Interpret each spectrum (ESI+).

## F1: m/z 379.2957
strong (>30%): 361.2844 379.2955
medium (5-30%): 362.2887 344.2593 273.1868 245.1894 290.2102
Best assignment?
C22H39N2O3+; most likely C22H38N2O3 as [M+H]+. No structure assigned. Retention 3.2 min.
Peak assignments: 245.1894: C17H25O+ (loss of C5H14N2O2); 290.2102: C18H28NO2+ (loss of C4H11NO); 344.2593: C22H34NO2+ (loss of H2O + NH3); 361.2844: C22H37N2O2+ (loss of H2O); 379.2955: precursor

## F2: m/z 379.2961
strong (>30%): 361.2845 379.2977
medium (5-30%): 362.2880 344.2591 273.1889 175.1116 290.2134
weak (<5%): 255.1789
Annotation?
Ranked ion formulas (unconfirmed): C22H39N2O3+ 0.72; C20H44O4P+ 0.24. If right, neutral C22H38N2O3, [M+H]+. Under C22H39N2O3+: fragments: 361.2845 C22H37N2O2+, 344.2591 C22H34NO2+, 175.1116 C12H15O+. Neutral losses: H2O to 361.2845, H2O + NH3 to 344.2591. Retention 3.2 min.

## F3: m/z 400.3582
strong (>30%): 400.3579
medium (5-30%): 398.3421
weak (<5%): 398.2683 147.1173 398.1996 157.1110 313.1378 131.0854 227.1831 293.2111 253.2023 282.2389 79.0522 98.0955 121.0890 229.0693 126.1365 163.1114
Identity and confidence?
Ion formula probably C27H46NO+. A better scan would help confirm this. Retention 3.3 min.

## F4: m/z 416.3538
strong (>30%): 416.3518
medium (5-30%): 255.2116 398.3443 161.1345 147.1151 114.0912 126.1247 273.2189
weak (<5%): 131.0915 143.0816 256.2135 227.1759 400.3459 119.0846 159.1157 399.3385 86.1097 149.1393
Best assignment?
The ion is C27H46NO2+. Retention 3.4 min.

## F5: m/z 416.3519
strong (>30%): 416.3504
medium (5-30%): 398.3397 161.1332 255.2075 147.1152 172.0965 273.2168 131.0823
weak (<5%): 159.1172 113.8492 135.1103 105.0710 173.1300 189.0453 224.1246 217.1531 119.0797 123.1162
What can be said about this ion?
[M+H]+ of C27H45NO2; best candidate, uncertain: Tomatidine, CC1CCC2(NC1)OC1CC3C4CCC5CC(O)CCC5(C)C4CCC3(C)C1C2C. Retention 3.4 min.

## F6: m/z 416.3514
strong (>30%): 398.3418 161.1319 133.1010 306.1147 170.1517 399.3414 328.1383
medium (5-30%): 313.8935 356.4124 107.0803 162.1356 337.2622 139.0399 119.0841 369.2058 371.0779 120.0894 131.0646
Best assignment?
Ranked ion formulas (unconfirmed): C27H46NO2+ 0.38. By mass alone: 161.1319 C12H17+, 133.1010 C10H13+. Retention 3.4 min.

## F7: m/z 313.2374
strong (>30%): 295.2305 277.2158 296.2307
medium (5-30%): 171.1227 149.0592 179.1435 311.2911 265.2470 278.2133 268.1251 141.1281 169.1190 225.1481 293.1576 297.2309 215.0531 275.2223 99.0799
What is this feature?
C18H33O4+; most likely C18H32O4 as [M+H]+. No structure assigned. Retention 3.4 min.

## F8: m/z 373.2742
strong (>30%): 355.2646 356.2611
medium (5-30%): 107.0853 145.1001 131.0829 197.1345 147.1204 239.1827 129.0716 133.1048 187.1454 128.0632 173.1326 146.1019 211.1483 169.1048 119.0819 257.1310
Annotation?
The ion is C24H37O3+. Much of the strong signal is not assigned to this ion. Retention 3.5 min.

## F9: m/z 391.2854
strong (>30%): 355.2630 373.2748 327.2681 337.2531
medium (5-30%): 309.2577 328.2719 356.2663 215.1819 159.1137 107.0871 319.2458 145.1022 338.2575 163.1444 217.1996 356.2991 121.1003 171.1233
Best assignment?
The ion is C24H39O4+. A better scan would help confirm this. Retention 3.7 min.
Candidates for C24H38O4 [M+H]+, with the chance of each: 12-Ketolithocholic acid, CC(CCC(=O)O)C1CCC2C3CCC4CC(O)CCC4(C)C3CC(=O)C12C, p=0.07; 3beta-Hydroxy-11-oxo-5beta-cholan-24-oic Acid, CC(CCC(=O)O)C1CCC2C3CCC4CC(O)CCC4(C)C3C(=O)CC12C, p=0.05; other, p=0.88
Peak assignments: 121.1003: C9H13+; 309.2577: C23H33+ (loss of CH6O4); 327.2681: C23H35O+ (loss of CH2O2 + H2O); 337.2531: C24H33O+ (loss of 3 H2O); 355.2630: C24H35O2+ (loss of 2 H2O)

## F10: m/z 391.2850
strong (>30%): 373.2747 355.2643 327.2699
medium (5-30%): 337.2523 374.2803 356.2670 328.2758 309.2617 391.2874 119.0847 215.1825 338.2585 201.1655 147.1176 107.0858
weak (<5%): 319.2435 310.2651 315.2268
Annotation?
The ion is C24H39O4+. A better scan would help confirm this. Retention 3.7 min.

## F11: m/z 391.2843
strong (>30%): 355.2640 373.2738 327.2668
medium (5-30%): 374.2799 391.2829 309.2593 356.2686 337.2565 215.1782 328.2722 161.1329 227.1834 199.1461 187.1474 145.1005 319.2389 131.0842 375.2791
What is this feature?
[M+H]+ of C24H38O4; best candidate, uncertain: 12-Ketolithocholic acid, CC(CCC(=O)O)C1CCC2C3CCC4CC(O)CCC4(C)C3CC(=O)C12C. Retention 3.7 min.
Candidates for C24H38O4 [M+H]+, with the chance of each: 12-Ketolithocholic acid, CC(CCC(=O)O)C1CCC2C3CCC4CC(O)CCC4(C)C3CC(=O)C12C, p=0.58; CC(CCC(=O)O)C1CCC2C3CCC4CCCCC4(C)C3C(=O)C(O)C12C, p=0.07; 3beta-Hydroxy-11-oxo-5beta-cholan-24-oic Acid, CC(CCC(=O)O)C1CCC2C3CCC4CC(O)CCC4(C)C3C(=O)CC12C, p=0.04; 3a,7k-chenodeoxy-cholic-acid, CC(CCC(=O)O)C1CCC2C3C(=O)CC4CC(O)CCC4(C)C3CCC12C, p=0.04; 7beta-Hydroxy-12-oxo-5beta-cholan-24-oic Acid, CC(CCC(=O)O)C1CCC2C3C(O)CC4CCCCC4(C)C3CC(=O)C12C, p=0.04; other, p=0.23
Peak assignments: 131.0842: C10H11+; 145.1005: C11H13+; 161.1329: C12H17+; 187.1474: C14H19+; 215.1782: C16H23+ (loss of C8H16O4); 327.2668: C23H35O+ (loss of CH2O2 + H2O); 355.2640: C24H35O2+ (loss of 2 H2O); 373.2738: C24H37O3+ (loss of H2O)

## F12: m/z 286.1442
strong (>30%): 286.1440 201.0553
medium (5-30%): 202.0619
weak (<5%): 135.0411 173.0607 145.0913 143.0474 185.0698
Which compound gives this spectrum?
The ion is C17H20NO3+. A better scan would help confirm this. Retention 3.8 min.

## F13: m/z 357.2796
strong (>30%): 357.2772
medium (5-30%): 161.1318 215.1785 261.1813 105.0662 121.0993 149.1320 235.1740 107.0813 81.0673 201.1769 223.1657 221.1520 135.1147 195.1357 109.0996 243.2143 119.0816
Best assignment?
The ion is C24H37O2+. Retention 3.8 min.

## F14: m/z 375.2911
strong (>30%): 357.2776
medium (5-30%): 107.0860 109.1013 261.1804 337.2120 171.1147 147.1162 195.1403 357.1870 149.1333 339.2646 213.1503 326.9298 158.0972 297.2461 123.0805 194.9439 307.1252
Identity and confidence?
Ion formula probably C24H39O3+. Retention 3.8 min.

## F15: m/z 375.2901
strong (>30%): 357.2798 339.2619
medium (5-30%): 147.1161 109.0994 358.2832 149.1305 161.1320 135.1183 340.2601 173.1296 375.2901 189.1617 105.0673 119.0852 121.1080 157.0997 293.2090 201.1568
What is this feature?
The ion is C24H39O3+. Retention 3.9 min.

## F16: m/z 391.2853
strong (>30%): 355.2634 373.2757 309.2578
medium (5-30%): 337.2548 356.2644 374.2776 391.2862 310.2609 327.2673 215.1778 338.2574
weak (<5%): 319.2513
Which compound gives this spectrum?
The ion is C24H39O4+. A better scan would help confirm this. Retention 3.9 min.
Candidates for C24H38O4 [M+H]+, with the chance of each: Apocholic acid, CC(CCC(=O)O)C1CCC2=C3CCC4CC(O)CCC4(C)C3CC(O)C21C, p=0.06; 12-Ketolithocholic acid, CC(CCC(=O)O)C1CCC2C3CCC4CC(O)CCC4(C)C3CC(=O)C12C, p=0.04; 12alpha-hydroxy-3-oxo-5beta-cholan-24-oate, CC(CCC(=O)O)C1CCC2C3CCC4CC(=O)CCC4(C)C3CC(O)C12C, p=0.03; other, p=0.87
Peak assignments: 215.1778: C16H23+ (loss of C8H16O4); 309.2578: C23H33+ (loss of CH6O4); 327.2673: C23H35O+ (loss of CH2O2 + H2O); 355.2634: C24H35O2+ (loss of 2 H2O); 391.2862: precursor

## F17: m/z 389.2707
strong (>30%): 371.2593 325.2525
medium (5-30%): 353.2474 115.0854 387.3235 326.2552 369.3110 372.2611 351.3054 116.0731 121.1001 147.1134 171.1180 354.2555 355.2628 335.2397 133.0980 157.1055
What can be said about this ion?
The ion is C24H37O4+. A better scan would help confirm this. Retention 4.0 min.

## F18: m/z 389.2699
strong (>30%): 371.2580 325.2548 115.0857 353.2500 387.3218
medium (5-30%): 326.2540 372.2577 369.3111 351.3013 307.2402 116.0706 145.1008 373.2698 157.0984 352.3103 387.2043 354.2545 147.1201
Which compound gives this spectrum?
The ion is C24H37O4+. A better scan would help confirm this. Retention 4.0 min.

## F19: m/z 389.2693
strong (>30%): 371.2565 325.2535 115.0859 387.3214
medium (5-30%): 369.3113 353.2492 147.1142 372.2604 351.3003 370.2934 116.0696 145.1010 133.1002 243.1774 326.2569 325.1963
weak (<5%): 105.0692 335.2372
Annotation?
Ion formula probably C24H37O4+. Retention 4.0 min.

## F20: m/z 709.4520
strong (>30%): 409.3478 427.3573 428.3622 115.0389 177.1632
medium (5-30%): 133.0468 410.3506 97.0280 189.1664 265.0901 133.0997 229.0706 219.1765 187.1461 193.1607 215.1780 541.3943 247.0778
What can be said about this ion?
By mass alone: 115.0389 C5H7O3+. Retention 4.1 min.

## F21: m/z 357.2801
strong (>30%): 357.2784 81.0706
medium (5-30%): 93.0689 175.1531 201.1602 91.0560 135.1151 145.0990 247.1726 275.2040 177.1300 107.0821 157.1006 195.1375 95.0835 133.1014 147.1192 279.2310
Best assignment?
Ion formula probably C24H37O2+. Much of the strong signal is not assigned to this ion. Retention 4.1 min.

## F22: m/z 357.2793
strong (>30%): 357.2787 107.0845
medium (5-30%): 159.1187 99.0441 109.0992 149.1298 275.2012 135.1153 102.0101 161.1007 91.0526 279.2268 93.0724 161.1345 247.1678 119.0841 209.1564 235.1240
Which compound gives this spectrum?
Ion formula probably C24H37O2+. Retention 4.2 min.

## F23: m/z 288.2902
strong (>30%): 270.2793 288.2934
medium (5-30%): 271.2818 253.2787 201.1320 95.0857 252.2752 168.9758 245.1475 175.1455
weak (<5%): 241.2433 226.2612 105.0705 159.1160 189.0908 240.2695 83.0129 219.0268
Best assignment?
Ranked ion formulas (unconfirmed): C17H38NO2+ 0.70. If right, neutral C17H37NO2, [M+H]+. Under C17H38NO2+: fragment formulas: 270.2793 C17H36NO+, 95.0857 C7H11+. Neutral losses: H2O to 270.2793. Retention 4.3 min.

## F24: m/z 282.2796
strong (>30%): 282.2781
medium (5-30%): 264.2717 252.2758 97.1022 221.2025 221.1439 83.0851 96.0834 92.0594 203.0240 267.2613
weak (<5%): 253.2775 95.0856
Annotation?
Ion formula probably C18H36NO+. Retention 4.4 min.

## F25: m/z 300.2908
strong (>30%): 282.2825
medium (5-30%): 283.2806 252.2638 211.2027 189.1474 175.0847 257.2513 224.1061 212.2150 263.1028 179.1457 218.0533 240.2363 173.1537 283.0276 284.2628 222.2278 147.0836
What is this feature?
The ion is C18H38NO2+. Retention 4.5 min.

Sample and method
Species: Homo sapiens
Instrument: maXis
Sample metadata: method: reverse phase C18, ESI positive, maXis II; clinical group: healthy; material: feces; extract: methanol-water (1:1)
Dataset: twin study
Keywords: fecal, NAFLD, twins
